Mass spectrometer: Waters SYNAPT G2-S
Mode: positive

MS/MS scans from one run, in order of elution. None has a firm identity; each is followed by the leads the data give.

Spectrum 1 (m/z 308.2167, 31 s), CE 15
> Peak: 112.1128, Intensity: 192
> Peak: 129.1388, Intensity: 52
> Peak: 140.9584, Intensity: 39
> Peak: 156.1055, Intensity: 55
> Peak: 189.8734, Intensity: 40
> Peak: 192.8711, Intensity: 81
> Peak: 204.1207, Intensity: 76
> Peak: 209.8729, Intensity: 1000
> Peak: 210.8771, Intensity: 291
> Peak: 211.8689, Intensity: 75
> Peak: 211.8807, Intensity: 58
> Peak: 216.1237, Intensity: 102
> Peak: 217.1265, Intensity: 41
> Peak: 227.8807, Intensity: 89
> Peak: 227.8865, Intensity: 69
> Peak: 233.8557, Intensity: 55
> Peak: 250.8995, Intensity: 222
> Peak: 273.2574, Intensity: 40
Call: Fragments with one fitting formula: 129.1388 C7H17N2+, 112.1128 C7H14N+.

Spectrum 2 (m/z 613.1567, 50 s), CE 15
> Peak: 180.9038, Intensity: 350
> Peak: 196.8761, Intensity: 1000
> Peak: 212.8511, Intensity: 427
> Peak: 218.8596, Intensity: 162
> Peak: 234.9395, Intensity: 194 = C2H3O11S+
> Peak: 274.0035, Intensity: 182
> Peak: 356.0786, Intensity: 408
> Peak: 372.0492, Intensity: 458
> Peak: 388.0280, Intensity: 656
> Peak: 392.0266, Intensity: 214
> Peak: 404.0022, Intensity: 320 = C12H10N3O11S+
> Peak: 414.0191, Intensity: 177
> Peak: 423.9802, Intensity: 254 = C13H12O12S2+•
> Peak: 429.9863, Intensity: 336 = C10H12N3O12S2+
> Peak: 429.9971, Intensity: 313 = C9H12N5O11S2+
> Peak: 445.9659, Intensity: 181
> Peak: 447.9639, Intensity: 224
> Peak: 461.9266, Intensity: 219
Call: Tentative composition C20H33N6O12S2+.

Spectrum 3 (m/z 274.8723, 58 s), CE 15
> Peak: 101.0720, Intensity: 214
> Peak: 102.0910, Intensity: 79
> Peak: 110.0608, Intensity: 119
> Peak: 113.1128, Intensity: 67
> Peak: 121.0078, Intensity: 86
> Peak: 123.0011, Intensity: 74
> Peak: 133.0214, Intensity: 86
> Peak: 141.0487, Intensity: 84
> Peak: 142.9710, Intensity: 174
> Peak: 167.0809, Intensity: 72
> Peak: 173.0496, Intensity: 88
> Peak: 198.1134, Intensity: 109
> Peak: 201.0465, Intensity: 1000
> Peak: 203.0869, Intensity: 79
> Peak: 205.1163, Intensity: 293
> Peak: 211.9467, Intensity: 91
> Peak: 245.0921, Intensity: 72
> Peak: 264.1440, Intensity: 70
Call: Not annotated.
